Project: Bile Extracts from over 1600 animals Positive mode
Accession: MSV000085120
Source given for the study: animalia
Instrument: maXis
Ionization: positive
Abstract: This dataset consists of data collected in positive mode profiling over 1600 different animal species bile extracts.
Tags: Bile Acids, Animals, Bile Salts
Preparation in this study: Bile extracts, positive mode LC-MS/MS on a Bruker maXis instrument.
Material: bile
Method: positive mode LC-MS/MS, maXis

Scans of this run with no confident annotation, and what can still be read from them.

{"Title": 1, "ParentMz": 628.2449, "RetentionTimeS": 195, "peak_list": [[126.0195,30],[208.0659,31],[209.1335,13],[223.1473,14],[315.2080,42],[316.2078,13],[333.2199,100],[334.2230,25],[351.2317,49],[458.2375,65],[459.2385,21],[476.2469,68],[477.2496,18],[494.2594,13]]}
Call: Tentative formulas, best first: C25H42NO17+ 0.48.

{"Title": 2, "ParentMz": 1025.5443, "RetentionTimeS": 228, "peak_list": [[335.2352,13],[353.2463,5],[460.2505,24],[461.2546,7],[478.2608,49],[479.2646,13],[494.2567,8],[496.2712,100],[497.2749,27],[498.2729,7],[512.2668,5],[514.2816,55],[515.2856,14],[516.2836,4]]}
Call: Best ion formula, uncertain: C50H86N2NaO14S2+. This ion alone may not settle the call.

{"Title": 3, "ParentMz": 690.3524, "RetentionTimeS": 253, "peak_list": [[126.0209,13,"C2H8NO3S+"],[159.1165,9,"C12H15+"],[199.1469,7,"C15H19+"],[208.0616,7],[209.1329,7,"C16H17+"],[227.1435,20],[319.2407,16,"C24H31+"],[337.2519,57],[338.2548,14],[462.1815,7,"C20H32NO9S+"],[462.2663,100],[463.2668,28],[464.2696,9],[480.2683,6]]}
Call: Best ion formula, uncertain: C33H56NO12S+.
Candidates for C33H55NO12S [M+H]+, with the chance of each: CC(CCC(=O)NCCS(=O)(=O)O)C1CCC2C3C(O)CC4CC(OC5CC(C(=O)O)C(O)C(O)C5O)CCC4(C)C3CC(O)C12C, p=0.17; none of these, p=0.83

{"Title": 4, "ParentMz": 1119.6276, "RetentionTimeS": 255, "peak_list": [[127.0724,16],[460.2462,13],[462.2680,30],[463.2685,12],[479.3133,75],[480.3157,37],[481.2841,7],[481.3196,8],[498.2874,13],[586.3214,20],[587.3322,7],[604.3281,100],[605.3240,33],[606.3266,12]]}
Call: Best ion formula, uncertain: C56H99N2O16S2+. This ion alone may not settle the call.

{"Title": 5, "ParentMz": 347.2409, "RetentionTimeS": 260, "peak_list": [[95.0833,24],[109.1005,24,"C8H13+"],[121.0983,40],[135.1156,32,"C10H15+"],[145.0989,41],[147.1161,30,"C11H15+"],[149.0930,22],[173.1318,21,"C13H17+ loss of C5H18O6"],[239.1825,19],[247.2032,29,"C17H27O+ loss of CH8O5"],[265.2141,27,"C17H29O2+ loss of CH6O4"],[275.2003,66,"C18H27O2+ loss of H8O4"],[293.2073,100,"C18H29O3+ loss of 3 H2O"],[294.2149,28]]}
Call: Ion C18H35O6+, likely [M+H]+ of C18H34O6; structure open. Likely class: Fatty Acyls.
Candidates for C18H34O6 [M+H]+, with the chance of each: Phloionic acid, O=C(O)CCCCCCCC(O)C(O)CCCCCCCC(=O)O, p=0.30; none of these, p=0.70

{"Title": 6, "ParentMz": 329.2302, "RetentionTimeS": 309, "peak_list": [[107.0819,9],[109.1013,17,"C8H13+"],[121.0999,10,"C9H13+"],[133.1017,16,"C10H13+ loss of C8H20O5"],[135.1160,11,"C10H15+ loss of C8H18O5"],[173.1249,10],[175.1010,8],[225.1600,9],[229.1879,12],[247.2044,25,"C17H27O+ loss of CH6O4"],[275.1951,16],[293.2119,100,"C18H29O3+ loss of 2 H2O"],[294.2119,27],[310.2766,12]]}
Call: Best ion formula, uncertain: C18H33O5+.

{"Title": 7, "ParentMz": 589.3859, "RetentionTimeS": 311, "peak_list": [[126.0227,7,"C2H8NO3S+"],[159.1159,8,"C12H15+"],[213.1629,9,"C16H21+"],[227.1828,11,"C14H27S+"],[241.1939,8,"C18H25+"],[253.1898,12,"C14H25N2O2+"],[255.2064,16,"C14H27N2O2+"],[264.1248,16],[393.3141,30],[394.3195,12],[518.3320,100,"C30H48NO4S+ loss of H9NO3"],[519.3315,29,"C27H51O7S+ loss of C3H6N2"],[520.3309,8,"C26H50NO7S+ loss of C4H7N"],[536.3415,14,"C30H50NO5S+ loss of 2 H2O + NH3"]]}
Call: Ion C30H57N2O7S+, likely [M+NH4]+ of C30H53NO7S; structure open. This ion alone may not settle the call.

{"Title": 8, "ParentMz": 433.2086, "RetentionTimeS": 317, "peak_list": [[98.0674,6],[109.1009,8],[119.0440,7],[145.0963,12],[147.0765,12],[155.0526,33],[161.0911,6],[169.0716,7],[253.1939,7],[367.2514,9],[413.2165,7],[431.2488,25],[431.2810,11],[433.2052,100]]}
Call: Precursor loses C12H20O10 to 109.1009.

{"Title": 9, "ParentMz": 392.2972, "RetentionTimeS": 336, "peak_list": [[105.0671,16],[107.0840,16,"C8H11+"],[121.0990,32],[133.0982,20],[135.1109,21],[139.1109,30,"C9H15O+"],[147.1144,21],[149.0198,18],[173.1272,25],[187.1339,16,"C10H19O3+"],[247.2088,24],[265.2249,20],[275.1978,69,"C18H27O2+ loss of C2H15NO4"],[293.2111,100,"C18H29O3+ loss of C2H13NO3"]]}
Call: Best ion formula, uncertain: C20H42NO6+. This ion alone may not settle the call.

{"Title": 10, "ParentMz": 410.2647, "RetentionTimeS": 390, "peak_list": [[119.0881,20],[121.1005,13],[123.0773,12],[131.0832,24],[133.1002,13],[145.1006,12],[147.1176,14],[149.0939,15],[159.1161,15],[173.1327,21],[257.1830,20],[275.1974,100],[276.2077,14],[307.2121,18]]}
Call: Tentative formulas, best first: C21H36N3O5+ 0.15.

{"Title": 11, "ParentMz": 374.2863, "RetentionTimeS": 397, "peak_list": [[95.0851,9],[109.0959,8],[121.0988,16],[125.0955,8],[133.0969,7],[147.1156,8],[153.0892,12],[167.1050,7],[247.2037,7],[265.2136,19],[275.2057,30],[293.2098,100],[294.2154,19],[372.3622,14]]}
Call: Tentative formulas, best first: C20H40NO5+ 0.18.

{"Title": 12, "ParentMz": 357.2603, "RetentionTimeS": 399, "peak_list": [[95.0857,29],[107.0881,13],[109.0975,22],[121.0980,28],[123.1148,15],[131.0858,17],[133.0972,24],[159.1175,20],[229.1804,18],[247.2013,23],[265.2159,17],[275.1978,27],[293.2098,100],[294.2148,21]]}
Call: Unassigned.

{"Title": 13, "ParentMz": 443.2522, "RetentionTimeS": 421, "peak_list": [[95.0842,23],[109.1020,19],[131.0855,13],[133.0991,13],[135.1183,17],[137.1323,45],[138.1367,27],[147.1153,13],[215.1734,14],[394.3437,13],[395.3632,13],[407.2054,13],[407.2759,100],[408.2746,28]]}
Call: Precursor loses HCl to 407.2759. By mass alone: 135.1183 C10H15+, 109.1020 C8H13+.

{"Title": 14, "ParentMz": 475.3027, "RetentionTimeS": 429, "peak_list": [[117.0300,5],[125.0948,2],[145.0280,46,"C9H5O2+"],[146.0243,5],[147.1193,4],[149.0583,11,"C9H9O2+"],[161.1007,4],[165.0937,5],[177.0527,100,"C10H9O3+"],[178.0554,11],[178.1696,3],[223.1322,3],[473.2986,3],[475.2958,4]]}
Call: Tentatively COc1cc(C=CC(=O)OCCCCCCCCC=CCCCCCCCC(=O)O)ccc1O or a related isomer (C28H42O6, [M+H]+).
Candidates for C28H42O6 [M+H]+, with the chance of each: COc1cc(C=CC(=O)OCCCCCCCCC=CCCCCCCCC(=O)O)ccc1O, p=0.23; COC(=O)C=CCCCCCCCCCCCCCCOC(=O)C=Cc1ccc(O)c(OC)c1, p=0.12; CCCCCCC(CC=CCCCCCCCC(=O)O)OC(=O)C=Cc1ccc(O)c(OC)c1, p=0.07; none of these, p=0.58

{"Title": 15, "ParentMz": 474.3925, "RetentionTimeS": 433, "peak_list": [[109.0976,30],[123.1159,27,"C9H15+"],[135.1160,28,"C10H15+"],[145.0274,35,"C9H5O2+"],[149.1324,31,"C11H17+"],[163.1477,40,"C12H19+"],[177.0527,38,"C10H9O3+"],[177.1616,30,"C13H21+"],[191.1777,33,"C14H23+"],[205.1931,75,"C15H25+"],[400.3558,65,"C27H46NO+ loss of C3H6O2"],[428.3878,39,"C29H50NO+ loss of CH2O2"],[439.3580,27,"C30H47O2+ loss of H2O + NH3"],[456.3819,100,"C30H50NO2+ loss of H2O"]]}
Call: Best ion formula, uncertain: C30H52NO3+. This spectrum alone may not be enough to confirm it.

{"Title": 16, "ParentMz": 341.2671, "RetentionTimeS": 450, "peak_list": [[105.0685,23,"C8H9+"],[107.0838,51,"C8H11+"],[119.0837,25,"C9H11+"],[121.1000,74,"C9H13+"],[133.0988,41],[135.1148,91,"C10H15+"],[147.1163,40,"C11H15+ loss of C9H22O4"],[149.1315,31,"C11H17+ loss of C9H20O4"],[151.1121,28,"C10H15O+ loss of C10H22O3"],[159.1168,36,"C12H15+ loss of C8H22O4"],[165.1252,29,"C11H17O+ loss of C9H20O3"],[175.1497,27,"C13H19+ loss of C7H18O4"],[259.2029,25,"C18H27O+ loss of C2H10O3"],[277.2124,100,"C18H29O2+ loss of C2H8O2"]]}
Call: Best ion formula, uncertain: C20H37O4+.

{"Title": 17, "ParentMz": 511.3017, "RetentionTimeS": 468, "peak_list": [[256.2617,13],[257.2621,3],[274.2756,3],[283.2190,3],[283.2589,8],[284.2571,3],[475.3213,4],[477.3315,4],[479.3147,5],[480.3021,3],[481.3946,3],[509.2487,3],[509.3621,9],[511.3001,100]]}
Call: Best ion formula, uncertain: C29H44NaO6+. This ion alone may not settle the call.

{"Title": 18, "ParentMz": 489.3206, "RetentionTimeS": 472, "peak_list": [[117.0312,2],[119.0775,2],[144.9916,4],[145.0269,46,"C9H5O2+"],[146.0334,6],[149.0577,18,"C9H9O2+"],[173.1313,5,"C13H17+"],[177.0544,100,"C10H9O3+"],[178.0570,7],[451.3032,2],[487.3462,3]]}
Call: Best ion formula, uncertain: C29H45O6+. Likely class: Cinnamic acids and derivatives.

{"Title": 19, "ParentMz": 736.5333, "RetentionTimeS": 493, "peak_list": [[184.0723,3,"C5H15NO4P+"],[200.9557,1],[226.9497,1],[413.2101,1,"C21H34O6P+"],[413.2679,9],[414.2703,3],[482.3039,2,"C26H45NO5P+"],[599.4258,4],[600.4335,2],[601.4289,1,"C33H62O7P+ loss of C9H13N"],[703.4611,1],[733.5259,2],[734.6528,2],[736.5320,100,"C42H75NO7P+ precursor"]]}
Call: Tentatively the lipid PC O-34:6 (C42H74NO7P, [M+H]+). This scan alone may not settle the call.

{"Title": 20, "ParentMz": 714.5516, "RetentionTimeS": 494, "peak_list": [[245.2202,5],[250.2513,11,"C17H32N+"],[262.2514,100,"C18H32N+"],[263.2534,22],[280.2612,12,"C18H34NO+"],[516.4760,12,"C34H62NO2+ loss of C6H14O7"],[517.4750,5,"C38H61+ loss of C2H15NO9"],[528.4772,5],[534.4811,8],[675.4806,56],[676.4861,30],[677.4762,6],[711.4536,9],[712.4613,5]]}
Call: Ion C40H76NO9+, likely [M+H]+ of C40H75NO9; structure open.

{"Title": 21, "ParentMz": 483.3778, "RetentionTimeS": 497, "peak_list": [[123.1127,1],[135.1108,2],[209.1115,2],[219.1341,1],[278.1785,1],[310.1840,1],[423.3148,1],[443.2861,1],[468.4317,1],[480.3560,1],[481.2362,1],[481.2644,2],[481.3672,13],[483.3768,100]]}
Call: By mass alone: 135.1108 C5H15N2O2+. Tentative formulas, best first: C27H51N2O5+ 0.11.

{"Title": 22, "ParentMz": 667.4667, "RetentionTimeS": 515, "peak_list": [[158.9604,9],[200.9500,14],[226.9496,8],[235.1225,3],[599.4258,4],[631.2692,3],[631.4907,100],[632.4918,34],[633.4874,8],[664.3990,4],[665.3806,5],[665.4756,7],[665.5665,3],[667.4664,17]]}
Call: Best ion formula, uncertain: C40H68KO5+. This ion alone may not settle the call. Some main peaks are unassigned, so the spectrum may be mixed.

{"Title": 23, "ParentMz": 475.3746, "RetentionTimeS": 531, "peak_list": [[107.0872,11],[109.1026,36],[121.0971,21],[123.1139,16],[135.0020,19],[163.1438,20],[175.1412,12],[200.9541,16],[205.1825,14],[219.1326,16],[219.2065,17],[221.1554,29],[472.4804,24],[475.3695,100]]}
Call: By mass alone: 109.1026 C8H13+, 107.0872 C8H11+.

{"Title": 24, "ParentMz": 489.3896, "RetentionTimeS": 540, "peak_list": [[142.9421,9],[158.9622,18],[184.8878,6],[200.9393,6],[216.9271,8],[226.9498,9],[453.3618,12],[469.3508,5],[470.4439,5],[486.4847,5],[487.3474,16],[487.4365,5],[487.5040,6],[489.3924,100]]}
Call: Best ion formula, uncertain: C29H54NaO4+. This ion alone may not settle the call.

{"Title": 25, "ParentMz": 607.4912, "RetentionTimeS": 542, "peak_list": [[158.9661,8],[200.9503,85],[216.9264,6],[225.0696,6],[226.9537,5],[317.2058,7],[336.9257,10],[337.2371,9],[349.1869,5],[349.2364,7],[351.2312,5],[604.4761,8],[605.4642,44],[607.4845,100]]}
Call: Best ion formula, uncertain: C37H67O6+. This ion alone may not settle the call.

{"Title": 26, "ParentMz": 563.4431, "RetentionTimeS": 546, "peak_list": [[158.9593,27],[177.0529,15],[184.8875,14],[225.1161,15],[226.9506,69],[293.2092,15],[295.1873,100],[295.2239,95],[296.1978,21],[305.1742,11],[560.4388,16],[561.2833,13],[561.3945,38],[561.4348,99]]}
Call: Best ion formula, uncertain: C36H60NaO3+. This ion alone may not settle the call.

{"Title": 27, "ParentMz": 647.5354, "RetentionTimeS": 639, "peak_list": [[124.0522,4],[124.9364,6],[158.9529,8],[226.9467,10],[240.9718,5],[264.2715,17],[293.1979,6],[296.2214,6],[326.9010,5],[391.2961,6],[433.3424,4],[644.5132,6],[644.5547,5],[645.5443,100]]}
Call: Best ion formula, uncertain: C42H72NaO3+. This ion alone may not settle the call. Some main peaks are unassigned, so the spectrum may be mixed.

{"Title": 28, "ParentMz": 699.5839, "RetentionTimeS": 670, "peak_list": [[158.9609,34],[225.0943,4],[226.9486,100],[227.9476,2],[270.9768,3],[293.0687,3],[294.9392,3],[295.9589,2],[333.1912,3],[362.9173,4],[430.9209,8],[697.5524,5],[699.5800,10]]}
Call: Likely inorganic or metal-containing ion.
